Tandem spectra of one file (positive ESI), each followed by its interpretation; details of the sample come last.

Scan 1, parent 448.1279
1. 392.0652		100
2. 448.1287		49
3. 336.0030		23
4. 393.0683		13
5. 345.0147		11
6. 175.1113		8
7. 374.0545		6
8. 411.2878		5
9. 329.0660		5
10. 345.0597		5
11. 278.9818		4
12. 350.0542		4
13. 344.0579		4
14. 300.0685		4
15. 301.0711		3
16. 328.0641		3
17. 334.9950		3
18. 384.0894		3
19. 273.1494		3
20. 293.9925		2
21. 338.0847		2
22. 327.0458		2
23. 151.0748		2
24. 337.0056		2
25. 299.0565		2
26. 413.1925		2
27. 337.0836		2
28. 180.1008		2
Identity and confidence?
Likely metal adduct ion. Elutes at 4.8 min.

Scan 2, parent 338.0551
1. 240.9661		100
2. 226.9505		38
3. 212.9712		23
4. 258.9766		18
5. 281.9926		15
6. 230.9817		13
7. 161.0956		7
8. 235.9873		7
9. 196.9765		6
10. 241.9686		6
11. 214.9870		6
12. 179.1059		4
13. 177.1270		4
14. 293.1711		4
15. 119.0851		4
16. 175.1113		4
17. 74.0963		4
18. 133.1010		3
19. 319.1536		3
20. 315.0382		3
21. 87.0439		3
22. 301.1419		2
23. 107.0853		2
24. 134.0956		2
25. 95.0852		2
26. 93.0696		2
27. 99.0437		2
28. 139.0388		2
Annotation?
Likely inorganic or metal-containing ion. This scan alone may not settle the call. Elutes at 4.4 min.

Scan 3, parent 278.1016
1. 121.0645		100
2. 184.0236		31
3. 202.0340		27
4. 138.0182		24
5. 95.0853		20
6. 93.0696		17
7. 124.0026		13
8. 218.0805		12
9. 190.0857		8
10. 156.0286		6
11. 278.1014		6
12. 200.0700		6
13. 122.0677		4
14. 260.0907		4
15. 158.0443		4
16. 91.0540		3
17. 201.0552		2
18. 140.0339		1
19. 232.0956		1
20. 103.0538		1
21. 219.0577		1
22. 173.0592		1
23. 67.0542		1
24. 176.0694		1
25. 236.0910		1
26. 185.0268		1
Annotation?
Likely MCA17-1, CC=CC=CC=CC(O)=C1C(=O)NC(CC(=O)O)C1=O (C14H15NO5, [M+H]+). Elutes at 5.0 min.
Candidates for C14H15NO5 [M+H]+, with the chance of each: MCA17-1, CC=CC=CC=CC(O)=C1C(=O)NC(CC(=O)O)C1=O 0.73 | not listed 0.27
Assigned peaks: m/z 278.1014 precursor | m/z 218.0805 C12H12NO3+ loss of C2H4O2 | m/z 200.0700 C12H10NO2+ loss of C2H6O3 | m/z 190.0857 C11H12NO2+ loss of C3H4O3 | m/z 184.0236 C7H6NO5+ loss of C7H10 | m/z 156.0286 C6H6NO4+ | m/z 138.0182 C6H4NO3+ | m/z 121.0645 C8H9O+ | m/z 95.0853 C7H11+ | m/z 93.0696 C7H9+

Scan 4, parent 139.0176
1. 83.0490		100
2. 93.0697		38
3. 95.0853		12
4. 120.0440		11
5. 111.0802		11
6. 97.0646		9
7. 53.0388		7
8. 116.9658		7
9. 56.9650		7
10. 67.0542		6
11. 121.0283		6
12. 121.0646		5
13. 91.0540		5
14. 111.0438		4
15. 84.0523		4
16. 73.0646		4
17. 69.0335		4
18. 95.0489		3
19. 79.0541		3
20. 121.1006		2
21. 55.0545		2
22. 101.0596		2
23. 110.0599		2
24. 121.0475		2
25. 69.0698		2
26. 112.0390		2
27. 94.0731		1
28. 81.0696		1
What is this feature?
Likely calcium adduct ion: CaC4H7N2O+. This scan alone may not settle the call. Elutes at 4.3 min.

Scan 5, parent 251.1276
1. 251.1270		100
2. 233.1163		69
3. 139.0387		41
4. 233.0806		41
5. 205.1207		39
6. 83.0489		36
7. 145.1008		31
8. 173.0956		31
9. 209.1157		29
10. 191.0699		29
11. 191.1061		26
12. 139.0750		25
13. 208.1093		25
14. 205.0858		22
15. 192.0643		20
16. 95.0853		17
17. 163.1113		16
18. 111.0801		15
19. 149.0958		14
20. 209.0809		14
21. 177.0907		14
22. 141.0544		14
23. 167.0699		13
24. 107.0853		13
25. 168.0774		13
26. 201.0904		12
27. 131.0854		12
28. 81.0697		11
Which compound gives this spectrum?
Likely formula C14H18O4 ([M+H]+, ion C14H19O4+). Elutes at 4.6 min.
Assigned peaks: m/z 251.1270 precursor | m/z 233.1163 C14H17O3+ loss of H2O | m/z 209.1157 C12H17O3+ loss of C2H2O | m/z 209.0809 C11H13O4+ loss of C3H6 | m/z 208.1093 C12H16O3+• | m/z 205.0858 C12H13O3+ loss of C2H6O | m/z 201.0904 C13H13O2+ loss of CH6O2 | m/z 191.1061 C12H15O2+ loss of C2H4O2 | m/z 191.0699 C11H11O3+ loss of C3H8O | m/z 177.0907 C11H13O2+ loss of C3H6O2 | m/z 173.0956 C12H13O+ loss of C2H6O3 | m/z 168.0774 C9H12O3+• | m/z 167.0699 C9H11O3+ loss of C5H8O | m/z 163.1113 C11H15O+ loss of C3H4O3 | m/z 149.0958 C10H13O+ | m/z 145.1008 C11H13+ | m/z 141.0544 C7H9O3+ | m/z 139.0750 C8H11O2+ | m/z 139.0387 C7H7O3+ | m/z 131.0854 C10H11+ | m/z 111.0801 C7H11O+ | m/z 107.0853 C8H11+ | m/z 95.0853 C7H11+ | m/z 83.0489 C5H7O+ | m/z 81.0697 C6H9+

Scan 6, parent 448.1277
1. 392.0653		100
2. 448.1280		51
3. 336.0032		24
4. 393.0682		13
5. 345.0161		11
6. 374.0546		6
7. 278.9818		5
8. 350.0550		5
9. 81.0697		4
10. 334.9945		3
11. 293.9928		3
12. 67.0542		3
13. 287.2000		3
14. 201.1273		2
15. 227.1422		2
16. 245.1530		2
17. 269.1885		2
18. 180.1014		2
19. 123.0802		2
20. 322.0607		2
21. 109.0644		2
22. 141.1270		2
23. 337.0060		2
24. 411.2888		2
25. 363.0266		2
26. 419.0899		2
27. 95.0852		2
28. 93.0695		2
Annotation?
Likely metal adduct ion. Elutes at 5.0 min.

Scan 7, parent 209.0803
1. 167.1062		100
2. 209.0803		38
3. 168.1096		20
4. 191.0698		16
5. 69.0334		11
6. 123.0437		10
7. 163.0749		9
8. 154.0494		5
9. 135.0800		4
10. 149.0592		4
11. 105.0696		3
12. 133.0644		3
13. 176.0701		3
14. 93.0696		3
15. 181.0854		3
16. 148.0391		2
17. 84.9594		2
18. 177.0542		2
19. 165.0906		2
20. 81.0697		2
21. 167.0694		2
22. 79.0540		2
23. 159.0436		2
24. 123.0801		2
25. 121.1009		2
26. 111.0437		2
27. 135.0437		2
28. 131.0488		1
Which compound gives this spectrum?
Ion formula C11H13O4+; adduct and structure open. Much of the strong signal is not assigned to this ion. Elutes at 4.8 min.

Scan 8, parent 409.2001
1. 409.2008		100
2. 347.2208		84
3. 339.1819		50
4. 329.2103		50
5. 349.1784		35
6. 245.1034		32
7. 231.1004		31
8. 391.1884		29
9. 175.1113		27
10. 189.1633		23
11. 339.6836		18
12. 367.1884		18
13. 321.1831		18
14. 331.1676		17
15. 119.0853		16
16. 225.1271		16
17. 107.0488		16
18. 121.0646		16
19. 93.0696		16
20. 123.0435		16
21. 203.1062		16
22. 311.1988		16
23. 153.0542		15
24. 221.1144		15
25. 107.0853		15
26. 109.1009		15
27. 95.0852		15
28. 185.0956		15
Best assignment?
Tentative composition C25H29O5+. Elutes at 4.6 min.
Assigned peaks: m/z 409.2008 precursor | m/z 391.1884 C25H27O4+ loss of H2O | m/z 367.1884 C23H27O4+ loss of C2H2O | m/z 349.1784 C23H25O3+ loss of C2H4O2 | m/z 331.1676 C23H23O2+ loss of C2H6O3 | m/z 321.1831 C22H25O2+ loss of C3H4O3 | m/z 311.1988 C21H27O2+ loss of C4H2O3 | m/z 231.1004 C14H15O3+ | m/z 225.1271 C16H17O+ | m/z 203.1062 C13H15O2+ | m/z 189.1633 C14H21+ | m/z 185.0956 C13H13O+ | m/z 175.1113 C12H15O+ | m/z 153.0542 C8H9O3+ | m/z 123.0435 C7H7O2+ | m/z 121.0646 C8H9O+ | m/z 119.0853 C9H11+ | m/z 109.1009 C8H13+ | m/z 107.0853 C8H11+ | m/z 107.0488 C7H7O+ | m/z 95.0852 C7H11+ | m/z 93.0696 C7H9+

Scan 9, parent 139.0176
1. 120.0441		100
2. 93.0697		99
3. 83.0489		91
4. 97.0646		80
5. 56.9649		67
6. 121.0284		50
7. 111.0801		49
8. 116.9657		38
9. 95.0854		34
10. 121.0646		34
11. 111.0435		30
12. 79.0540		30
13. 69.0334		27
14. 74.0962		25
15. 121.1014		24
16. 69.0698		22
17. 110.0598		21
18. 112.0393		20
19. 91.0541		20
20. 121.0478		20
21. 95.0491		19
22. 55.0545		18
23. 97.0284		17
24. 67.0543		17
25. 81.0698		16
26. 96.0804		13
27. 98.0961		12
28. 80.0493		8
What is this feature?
Likely calcium adduct ion: CaC4H7N2O+. This scan alone may not settle the call. Elutes at 4.5 min.

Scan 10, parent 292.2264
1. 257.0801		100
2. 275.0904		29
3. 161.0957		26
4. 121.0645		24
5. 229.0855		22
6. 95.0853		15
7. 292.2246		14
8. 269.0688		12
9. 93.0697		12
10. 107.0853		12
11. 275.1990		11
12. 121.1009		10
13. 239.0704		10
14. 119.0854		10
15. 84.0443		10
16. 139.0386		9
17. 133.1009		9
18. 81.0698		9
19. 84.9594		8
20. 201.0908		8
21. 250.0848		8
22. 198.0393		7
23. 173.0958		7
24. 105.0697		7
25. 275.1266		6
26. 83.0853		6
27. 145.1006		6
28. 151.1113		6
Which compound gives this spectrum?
Likely formula C18H26O2 ([M+NH4]+, ion C18H30NO2+). Much of the strong signal is not assigned to this ion. Elutes at 4.9 min.

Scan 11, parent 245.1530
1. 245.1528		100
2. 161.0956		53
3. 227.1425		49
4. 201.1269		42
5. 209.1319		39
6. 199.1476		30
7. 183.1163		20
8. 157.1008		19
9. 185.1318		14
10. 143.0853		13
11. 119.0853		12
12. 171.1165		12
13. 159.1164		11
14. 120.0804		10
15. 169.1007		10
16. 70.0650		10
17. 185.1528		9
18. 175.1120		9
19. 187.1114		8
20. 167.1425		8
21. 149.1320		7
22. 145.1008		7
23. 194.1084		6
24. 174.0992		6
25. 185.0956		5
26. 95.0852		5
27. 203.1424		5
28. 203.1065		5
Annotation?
Precursor loses H2O to 227.1425, 2 H2O to 209.1319, CH2O2 to 199.1476, C2H4O2 to 185.1318. By mass alone: 171.1165 C13H15+, 169.1007 C13H13+, 167.1425 C11H19O+, 159.1164 C12H15+, 157.1008 C12H13+, 149.1320 C11H17+, 145.1008 C11H13+, 143.0853 C11H11+, 119.0853 C9H11+, 95.0852 C7H11+, 70.0650 C4H8N+. Elutes at 4.9 min.

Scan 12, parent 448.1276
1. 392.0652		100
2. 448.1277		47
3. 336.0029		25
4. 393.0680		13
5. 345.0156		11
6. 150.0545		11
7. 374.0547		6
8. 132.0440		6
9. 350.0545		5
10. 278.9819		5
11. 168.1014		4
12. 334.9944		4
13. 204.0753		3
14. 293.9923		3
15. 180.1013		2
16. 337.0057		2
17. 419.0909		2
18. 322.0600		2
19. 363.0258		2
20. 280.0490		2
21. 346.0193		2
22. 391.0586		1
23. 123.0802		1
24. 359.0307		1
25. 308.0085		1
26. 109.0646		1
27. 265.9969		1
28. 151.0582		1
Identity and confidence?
Likely metal adduct ion. Elutes at 4.2 min.

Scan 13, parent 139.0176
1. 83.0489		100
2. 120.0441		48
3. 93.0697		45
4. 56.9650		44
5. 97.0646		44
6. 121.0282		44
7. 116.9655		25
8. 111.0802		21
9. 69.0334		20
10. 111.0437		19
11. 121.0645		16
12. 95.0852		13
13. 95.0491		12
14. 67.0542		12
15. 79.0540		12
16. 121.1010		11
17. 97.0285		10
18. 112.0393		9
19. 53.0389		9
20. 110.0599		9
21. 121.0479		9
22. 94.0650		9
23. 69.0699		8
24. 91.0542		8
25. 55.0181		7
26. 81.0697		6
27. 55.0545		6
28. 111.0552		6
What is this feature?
Likely calcium adduct ion: CaC4H7N2O+. This scan alone may not settle the call. Elutes at 4.1 min.

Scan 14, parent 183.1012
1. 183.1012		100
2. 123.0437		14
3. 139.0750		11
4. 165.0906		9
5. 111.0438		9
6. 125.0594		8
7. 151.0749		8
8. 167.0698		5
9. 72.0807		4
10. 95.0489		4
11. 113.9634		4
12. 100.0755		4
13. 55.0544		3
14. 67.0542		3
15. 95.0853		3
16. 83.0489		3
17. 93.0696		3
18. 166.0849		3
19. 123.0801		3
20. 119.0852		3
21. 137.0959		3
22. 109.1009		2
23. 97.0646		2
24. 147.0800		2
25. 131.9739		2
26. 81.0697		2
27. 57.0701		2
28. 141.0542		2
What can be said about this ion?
Likely formula C10H14O3 ([M+H]+, ion C10H15O3+). Elutes at 4.1 min.
Assigned peaks: m/z 183.1012 precursor | m/z 167.0698 C9H11O3+ loss of CH4 | m/z 165.0906 C10H13O2+ loss of H2O | m/z 151.0749 C9H11O2+ loss of CH4O | m/z 147.0800 C10H11O+ loss of 2 H2O | m/z 141.0542 C7H9O3+ loss of C3H6 | m/z 139.0750 C8H11O2+ loss of C2H4O | m/z 137.0959 C9H13O+ loss of CH2O2 | m/z 125.0594 C7H9O2+ loss of C3H6O | m/z 123.0801 C8H11O+ loss of C2H4O2 | m/z 123.0437 C7H7O2+ loss of C3H8O | m/z 119.0852 C9H11+ loss of CH2O2 + H2O | m/z 111.0438 C6H7O2+ loss of C4H8O | m/z 109.1009 C8H13+ loss of C2H2O3 | m/z 97.0646 C6H9O+ loss of C4H6O2 | m/z 95.0853 C7H11+ loss of C3H4O3 | m/z 95.0489 C6H7O+ loss of C4H8O2 | m/z 93.0696 C7H9+ loss of C3H6O3 | m/z 83.0489 C5H7O+ | m/z 81.0697 C6H9+ | m/z 67.0542 C5H7+ | m/z 57.0701 C4H9+ | m/z 55.0544 C4H7+

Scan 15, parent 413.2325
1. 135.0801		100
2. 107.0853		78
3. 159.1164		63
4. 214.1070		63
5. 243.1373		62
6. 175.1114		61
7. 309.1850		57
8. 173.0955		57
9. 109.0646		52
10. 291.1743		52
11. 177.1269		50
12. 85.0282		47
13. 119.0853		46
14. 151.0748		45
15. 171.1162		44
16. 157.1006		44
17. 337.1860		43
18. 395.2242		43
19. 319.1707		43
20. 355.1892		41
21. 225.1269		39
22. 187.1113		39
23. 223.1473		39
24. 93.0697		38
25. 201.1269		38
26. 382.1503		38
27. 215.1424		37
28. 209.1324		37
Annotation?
Tentative composition C25H33O5+. This ion alone may not settle the call. Elutes at 4.5 min.
Assigned peaks: m/z 355.1892 C22H27O4+ loss of C3H6O | m/z 309.1850 C21H25O2+ | m/z 291.1743 C21H23O+ | m/z 243.1373 C16H19O2+ | m/z 225.1269 C16H17O+ | m/z 223.1473 C17H19+ | m/z 215.1424 C15H19O+ | m/z 209.1324 C16H17+ | m/z 201.1269 C14H17O+ | m/z 187.1113 C13H15O+ | m/z 177.1269 C12H17O+ | m/z 175.1114 C12H15O+ | m/z 173.0955 C12H13O+ | m/z 171.1162 C13H15+ | m/z 159.1164 C12H15+ | m/z 157.1006 C12H13+ | m/z 151.0748 C9H11O2+ | m/z 135.0801 C9H11O+ | m/z 119.0853 C9H11+ | m/z 109.0646 C7H9O+ | m/z 107.0853 C8H11+ | m/z 93.0697 C7H9+ | m/z 85.0282 C4H5O2+

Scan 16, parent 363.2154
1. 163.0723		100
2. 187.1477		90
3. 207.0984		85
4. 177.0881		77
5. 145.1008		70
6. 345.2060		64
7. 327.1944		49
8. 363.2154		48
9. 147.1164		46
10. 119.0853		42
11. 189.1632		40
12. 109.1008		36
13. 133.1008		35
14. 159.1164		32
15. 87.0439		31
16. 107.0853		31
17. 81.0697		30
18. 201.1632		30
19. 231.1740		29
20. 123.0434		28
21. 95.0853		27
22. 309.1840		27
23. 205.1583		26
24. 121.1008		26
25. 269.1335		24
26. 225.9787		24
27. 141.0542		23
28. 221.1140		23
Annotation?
Likely formula C21H30O5 ([M+H]+, ion C21H31O5+). Elutes at 4.1 min.
Assigned peaks: m/z 363.2154 precursor | m/z 345.2060 C21H29O4+ loss of H2O | m/z 327.1944 C21H27O3+ loss of 2 H2O | m/z 309.1840 C21H25O2+ loss of 3 H2O | m/z 231.1740 C16H23O+ | m/z 205.1583 C14H21O+ | m/z 201.1632 C15H21+ | m/z 189.1632 C14H21+ | m/z 187.1477 C14H19+ | m/z 159.1164 C12H15+ | m/z 147.1164 C11H15+ | m/z 145.1008 C11H13+ | m/z 141.0542 C7H9O3+ | m/z 133.1008 C10H13+ | m/z 123.0434 C7H7O2+ | m/z 121.1008 C9H13+ | m/z 119.0853 C9H11+ | m/z 109.1008 C8H13+ | m/z 107.0853 C8H11+ | m/z 95.0853 C7H11+ | m/z 87.0439 C4H7O2+ | m/z 81.0697 C6H9+

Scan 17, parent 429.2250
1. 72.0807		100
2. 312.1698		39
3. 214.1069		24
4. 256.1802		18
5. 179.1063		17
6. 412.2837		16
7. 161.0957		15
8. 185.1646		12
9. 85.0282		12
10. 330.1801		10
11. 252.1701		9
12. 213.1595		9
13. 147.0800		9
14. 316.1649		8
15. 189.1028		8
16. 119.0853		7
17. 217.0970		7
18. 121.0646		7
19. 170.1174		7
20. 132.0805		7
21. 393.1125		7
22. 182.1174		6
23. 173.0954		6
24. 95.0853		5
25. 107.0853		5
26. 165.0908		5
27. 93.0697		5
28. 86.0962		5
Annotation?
Tentative composition C23H34NaO6+. This scan alone may not settle the call. Much of the strong signal is not assigned to this ion. Elutes at 4.9 min.

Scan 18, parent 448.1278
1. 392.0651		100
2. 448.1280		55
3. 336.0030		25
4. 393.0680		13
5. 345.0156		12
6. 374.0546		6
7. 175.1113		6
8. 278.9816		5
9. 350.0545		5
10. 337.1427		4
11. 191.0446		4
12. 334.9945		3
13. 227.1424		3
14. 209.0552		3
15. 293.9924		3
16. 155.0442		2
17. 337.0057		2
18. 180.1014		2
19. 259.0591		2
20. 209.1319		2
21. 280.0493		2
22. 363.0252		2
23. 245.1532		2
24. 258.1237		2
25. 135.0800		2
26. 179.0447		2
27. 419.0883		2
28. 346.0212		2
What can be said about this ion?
Likely metal adduct ion. Elutes at 4.6 min.

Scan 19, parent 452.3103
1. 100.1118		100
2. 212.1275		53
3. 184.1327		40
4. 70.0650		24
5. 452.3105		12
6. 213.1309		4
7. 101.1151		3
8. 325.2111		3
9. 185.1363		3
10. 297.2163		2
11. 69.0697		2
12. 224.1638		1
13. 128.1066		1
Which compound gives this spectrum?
Likely formula C24H41N3O5 ([M+H]+, ion C24H42N3O5+). Class: Peptidomimetics. Elutes at 4.6 min.
Assigned peaks: m/z 452.3105 precursor | m/z 212.1275 C11H18NO3+ | m/z 184.1327 C10H18NO2+ | m/z 100.1118 C6H14N+ | m/z 70.0650 C4H8N+

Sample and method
Organism or sample type: Alternaria
Instrument: Q Exactive
Sample metadata: method: C18 reverse phase, positive ESI, Q Exactive; time: 3 weeks; extract: ethyl acetate; material: fungal culture extract
Title: Chemical and Genetic Fungal Diversity
